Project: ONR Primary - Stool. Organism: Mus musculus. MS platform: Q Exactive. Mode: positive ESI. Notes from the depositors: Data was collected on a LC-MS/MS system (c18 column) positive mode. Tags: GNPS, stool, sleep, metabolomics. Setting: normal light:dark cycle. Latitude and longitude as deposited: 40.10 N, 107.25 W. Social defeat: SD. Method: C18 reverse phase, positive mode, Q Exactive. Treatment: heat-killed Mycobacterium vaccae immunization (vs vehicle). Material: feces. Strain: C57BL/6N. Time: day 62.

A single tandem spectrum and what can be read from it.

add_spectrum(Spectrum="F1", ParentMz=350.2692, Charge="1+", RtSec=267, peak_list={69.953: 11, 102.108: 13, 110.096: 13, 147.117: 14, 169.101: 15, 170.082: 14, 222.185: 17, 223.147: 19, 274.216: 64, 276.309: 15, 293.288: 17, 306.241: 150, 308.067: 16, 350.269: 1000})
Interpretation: Ion formula probably C21H36NO3+.
